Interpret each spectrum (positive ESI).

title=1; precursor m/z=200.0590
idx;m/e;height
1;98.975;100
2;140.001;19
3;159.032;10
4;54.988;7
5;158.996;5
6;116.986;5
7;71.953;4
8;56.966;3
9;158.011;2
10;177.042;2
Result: Probably not a sample metabolite as such: calcium adduct ion, CaC7H14NO3+. Estimated probability 0.58. Elutes at 0.1 min.

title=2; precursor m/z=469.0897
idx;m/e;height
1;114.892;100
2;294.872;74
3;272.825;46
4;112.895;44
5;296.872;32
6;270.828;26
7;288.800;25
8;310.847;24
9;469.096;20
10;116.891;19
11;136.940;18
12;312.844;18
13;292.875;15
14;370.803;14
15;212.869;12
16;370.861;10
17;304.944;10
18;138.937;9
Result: Reads as inorganic or metal-containing ion. Estimated probability 0.80. Elutes at 0.4 min.

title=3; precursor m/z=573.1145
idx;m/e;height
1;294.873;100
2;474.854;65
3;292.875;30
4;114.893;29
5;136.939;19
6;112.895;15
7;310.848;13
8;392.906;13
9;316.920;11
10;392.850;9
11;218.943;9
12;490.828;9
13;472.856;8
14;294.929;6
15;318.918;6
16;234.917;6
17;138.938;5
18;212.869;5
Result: Reads as inorganic or metal-containing ion. Estimated probability 0.65. Elutes at 0.4 min.

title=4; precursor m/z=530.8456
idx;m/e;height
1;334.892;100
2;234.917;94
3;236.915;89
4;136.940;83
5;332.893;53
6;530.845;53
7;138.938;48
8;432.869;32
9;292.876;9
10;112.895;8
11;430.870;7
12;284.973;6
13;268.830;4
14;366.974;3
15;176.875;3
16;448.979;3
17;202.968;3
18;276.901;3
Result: Reads as inorganic or metal-containing ion. Estimated probability 0.80. Elutes at 0.4 min.

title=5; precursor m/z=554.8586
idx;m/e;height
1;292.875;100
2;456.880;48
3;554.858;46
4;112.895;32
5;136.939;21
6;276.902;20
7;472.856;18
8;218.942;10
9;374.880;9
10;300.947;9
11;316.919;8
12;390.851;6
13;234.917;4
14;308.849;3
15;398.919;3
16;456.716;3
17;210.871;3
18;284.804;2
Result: Reads as inorganic or metal-containing ion. Estimated probability 0.80. Elutes at 0.4 min.

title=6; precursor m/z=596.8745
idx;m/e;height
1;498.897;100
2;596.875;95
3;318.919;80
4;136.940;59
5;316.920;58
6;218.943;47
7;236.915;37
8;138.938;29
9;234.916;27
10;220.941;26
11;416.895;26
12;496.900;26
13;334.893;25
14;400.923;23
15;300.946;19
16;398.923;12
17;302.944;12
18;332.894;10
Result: Reads as inorganic or metal-containing ion. Estimated probability 0.80. Elutes at 0.4 min.

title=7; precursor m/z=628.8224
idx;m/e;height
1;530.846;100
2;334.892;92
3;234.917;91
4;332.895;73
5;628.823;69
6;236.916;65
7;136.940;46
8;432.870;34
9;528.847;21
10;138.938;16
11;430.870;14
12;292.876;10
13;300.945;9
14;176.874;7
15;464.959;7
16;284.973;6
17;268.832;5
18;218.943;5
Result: Reads as inorganic or metal-containing ion. Estimated probability 0.80. Elutes at 0.4 min.

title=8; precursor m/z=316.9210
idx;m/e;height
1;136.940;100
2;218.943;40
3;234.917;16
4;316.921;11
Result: Probably not a sample metabolite as such: salt cluster ion, C4H9O8PNaK2+. Estimated probability 0.97. Elutes at 0.5 min.

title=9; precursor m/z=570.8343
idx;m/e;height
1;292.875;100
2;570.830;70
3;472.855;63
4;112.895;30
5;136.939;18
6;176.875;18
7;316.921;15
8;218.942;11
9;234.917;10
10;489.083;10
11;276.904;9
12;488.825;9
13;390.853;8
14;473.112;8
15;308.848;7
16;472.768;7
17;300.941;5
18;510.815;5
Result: Reads as inorganic or metal-containing ion. Estimated probability 0.80. Elutes at 0.5 min.

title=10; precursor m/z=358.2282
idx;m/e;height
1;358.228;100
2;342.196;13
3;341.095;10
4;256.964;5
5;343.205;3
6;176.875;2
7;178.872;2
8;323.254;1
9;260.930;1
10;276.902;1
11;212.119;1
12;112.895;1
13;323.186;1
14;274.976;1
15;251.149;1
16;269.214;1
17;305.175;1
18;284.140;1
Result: Best ion formula, uncertain: C24H28N3+. Elutes at 0.5 min.

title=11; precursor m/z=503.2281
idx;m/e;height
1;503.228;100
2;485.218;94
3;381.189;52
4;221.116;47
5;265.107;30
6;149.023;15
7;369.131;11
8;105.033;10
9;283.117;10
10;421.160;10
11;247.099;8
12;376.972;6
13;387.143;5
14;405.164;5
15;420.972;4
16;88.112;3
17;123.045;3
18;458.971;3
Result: C27H35O9+; most likely C27H34O9 as [M+H]+. No structure assigned. Estimated probability 0.85. Elutes at 0.5 min.
Annotated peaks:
105.033 = C7H5O+
149.023 = C8H5O3+
221.116 = C13H17O3+
265.107 = C14H17O5+
283.117 = C14H19O6+
369.131 = C21H21O6+
381.189 = C20H29O7+
387.143 = C21H23O7+
485.218 = C27H33O8+ (H2O lost)
503.228 = C27H35O9+ precursor

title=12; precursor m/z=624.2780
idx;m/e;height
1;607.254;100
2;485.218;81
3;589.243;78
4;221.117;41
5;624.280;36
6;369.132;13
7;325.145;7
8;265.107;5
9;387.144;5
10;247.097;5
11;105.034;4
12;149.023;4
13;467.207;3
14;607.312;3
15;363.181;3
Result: Candidate ion formulas, none certain: C32H43NNaO10+ 0.25; C34H42NO10+ 0.10. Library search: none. Elutes at 0.8 min.

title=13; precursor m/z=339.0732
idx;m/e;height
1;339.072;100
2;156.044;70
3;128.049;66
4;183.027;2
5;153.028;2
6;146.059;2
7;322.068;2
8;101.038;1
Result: [M+H]+ of C16H10N4O5; best candidate, uncertain: 1-[(2,4-dinitrophenyl)diazenyl]naphthalen-2-ol, O=[N+]([O-])c1ccc(N=Nc2c(O)ccc3ccccc23)c([N+](=O)[O-])c1. Likely class: Naphthalenes. Estimated probability 0.65. Elutes at 0.9 min.
Annotated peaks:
128.049 = C9H6N+
156.044 = C10H6NO+
339.072 = C16H11N4O5+ precursor
Chance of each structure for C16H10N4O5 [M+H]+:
1-[(2,4-dinitrophenyl)diazenyl]naphthalen-2-ol, O=[N+]([O-])c1ccc(N=Nc2c(O)ccc3ccccc23)c([N+](=O)[O-])c1 0.65
2-[(2,4-dinitrophenyl)diazenyl]naphthalen-1-ol, O=[N+]([O-])c1ccc(N=Nc2ccc3ccccc3c2O)c([N+](=O)[O-])c1 0.04
1-[(2,6-dinitrophenyl)diazenyl]naphthalen-2-ol, O=[N+]([O-])c1cccc([N+](=O)[O-])c1N=Nc1c(O)ccc2ccccc12 0.04
something else 0.27

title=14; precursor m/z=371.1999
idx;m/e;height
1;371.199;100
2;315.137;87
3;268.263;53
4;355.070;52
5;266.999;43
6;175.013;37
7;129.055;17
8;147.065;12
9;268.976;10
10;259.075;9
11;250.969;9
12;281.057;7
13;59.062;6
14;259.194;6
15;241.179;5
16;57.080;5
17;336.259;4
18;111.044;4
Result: Precursor loses C4H8 to 315.137. Low-mass fragments fit 129.055 C6H9O3+. No formula scored well. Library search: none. Elutes at 0.9 min.

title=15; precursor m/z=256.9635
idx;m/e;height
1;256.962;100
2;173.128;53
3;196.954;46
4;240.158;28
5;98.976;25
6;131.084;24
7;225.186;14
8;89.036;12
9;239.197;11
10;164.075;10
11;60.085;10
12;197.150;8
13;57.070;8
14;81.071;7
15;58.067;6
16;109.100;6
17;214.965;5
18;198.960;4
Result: No formula scored well. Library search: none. Elutes at 1.0 min.

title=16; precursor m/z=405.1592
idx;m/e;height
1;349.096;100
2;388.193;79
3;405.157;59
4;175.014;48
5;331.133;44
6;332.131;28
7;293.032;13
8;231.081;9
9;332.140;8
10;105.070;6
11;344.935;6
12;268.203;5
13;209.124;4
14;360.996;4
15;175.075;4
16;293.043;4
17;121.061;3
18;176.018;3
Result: Precursor loses C4H8 to 349.096. Low-mass fragments fit 105.070 C8H9+. No formula scored well. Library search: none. Elutes at 1.0 min.

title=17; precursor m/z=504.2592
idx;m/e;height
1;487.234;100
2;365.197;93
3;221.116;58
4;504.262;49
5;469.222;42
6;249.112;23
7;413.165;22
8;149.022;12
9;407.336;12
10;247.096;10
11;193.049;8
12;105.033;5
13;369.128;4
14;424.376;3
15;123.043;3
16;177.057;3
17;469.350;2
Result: Precursor loses H2O + NH3 to 469.222. Candidate ion formulas, none certain: C27H38NO8+ 0.60. Top candidate: [M+NH4]+ of C27H34O8. Assuming C27H38NO8+: fragment formulas: 487.234 C27H35O8+, 469.222 C27H33O7+, 249.112 C14H17O4+, 247.096 C14H15O4+, 221.116 C13H17O3+, 193.049 C10H9O4+, 149.022 C8H5O3+, 105.033 C7H5O+. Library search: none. Elutes at 1.0 min.

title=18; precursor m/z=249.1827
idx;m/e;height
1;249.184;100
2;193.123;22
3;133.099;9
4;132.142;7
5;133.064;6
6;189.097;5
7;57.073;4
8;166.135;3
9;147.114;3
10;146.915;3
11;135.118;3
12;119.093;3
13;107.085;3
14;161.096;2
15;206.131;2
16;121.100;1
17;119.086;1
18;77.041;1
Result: Low-mass fragments fit 107.085 C8H11+. No formula scored well. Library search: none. Elutes at 1.1 min.

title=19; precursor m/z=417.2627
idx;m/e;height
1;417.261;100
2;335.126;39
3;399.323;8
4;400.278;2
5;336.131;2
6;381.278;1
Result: Best ion formula, uncertain: C20H42KO6+. This ion alone may not settle the call. Elutes at 1.1 min.

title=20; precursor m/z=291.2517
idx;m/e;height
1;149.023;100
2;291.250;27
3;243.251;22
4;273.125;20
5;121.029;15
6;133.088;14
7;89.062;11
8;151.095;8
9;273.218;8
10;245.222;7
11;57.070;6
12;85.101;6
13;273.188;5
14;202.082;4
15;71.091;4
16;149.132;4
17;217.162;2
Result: Low-mass fragments fit 85.101 C6H13+, 57.070 C4H9+. No formula scored well. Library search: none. Elutes at 1.1 min.

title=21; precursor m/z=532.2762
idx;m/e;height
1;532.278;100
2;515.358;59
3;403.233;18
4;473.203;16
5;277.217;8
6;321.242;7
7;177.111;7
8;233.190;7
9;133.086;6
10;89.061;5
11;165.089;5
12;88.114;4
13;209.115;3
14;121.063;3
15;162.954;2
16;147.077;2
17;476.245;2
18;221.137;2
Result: Precursor loses C3H9N to 473.203, C5H7NO3 to 403.233. Low-mass fragments fit 133.086 C6H13O3+. No formula scored well. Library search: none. Elutes at 1.2 min.

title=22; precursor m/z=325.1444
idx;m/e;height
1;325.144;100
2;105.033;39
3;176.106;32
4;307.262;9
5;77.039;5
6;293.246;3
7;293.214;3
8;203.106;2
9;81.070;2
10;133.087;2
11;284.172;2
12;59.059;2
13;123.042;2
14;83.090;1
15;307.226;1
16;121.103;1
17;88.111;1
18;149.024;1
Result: Low-mass fragments fit 81.070 C6H9+, 77.039 C6H5+. No formula scored well. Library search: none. Elutes at 1.3 min.

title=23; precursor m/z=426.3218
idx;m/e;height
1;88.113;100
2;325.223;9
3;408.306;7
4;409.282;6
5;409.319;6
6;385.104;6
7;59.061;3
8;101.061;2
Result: Best ion formula, uncertain: C24H44NO5+. Estimated probability 0.62. Elutes at 1.3 min.
Annotated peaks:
88.113 = C5H14N+
Chance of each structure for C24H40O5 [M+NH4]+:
Muricholic acid, CC(CCC(=O)O)C1CCC2C3C(O)C(O)C4CC(O)CCC4(C)C3CCC12C 0.29
something else 0.71

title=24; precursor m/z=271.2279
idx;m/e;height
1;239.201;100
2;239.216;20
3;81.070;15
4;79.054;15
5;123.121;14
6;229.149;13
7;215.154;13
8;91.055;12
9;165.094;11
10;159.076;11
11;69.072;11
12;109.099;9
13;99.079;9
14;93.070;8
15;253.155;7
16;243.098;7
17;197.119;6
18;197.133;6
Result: Precursor loses CH4O to 239.201. Low-mass fragments fit 81.070 C6H9+. Candidate ion formulas, none certain: C16H31O3+ 0.46. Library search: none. Elutes at 1.4 min.

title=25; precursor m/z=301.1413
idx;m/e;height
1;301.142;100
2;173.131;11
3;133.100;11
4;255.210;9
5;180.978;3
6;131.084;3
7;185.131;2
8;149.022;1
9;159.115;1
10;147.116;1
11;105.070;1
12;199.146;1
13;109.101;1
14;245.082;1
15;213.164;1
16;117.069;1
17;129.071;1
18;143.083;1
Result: Best ion formula, uncertain: C16H22NaO4+. The call may need more than this one scan. Elutes at 1.4 min.

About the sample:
Method: QTOF positive mode
Run type: pooled QC
Project: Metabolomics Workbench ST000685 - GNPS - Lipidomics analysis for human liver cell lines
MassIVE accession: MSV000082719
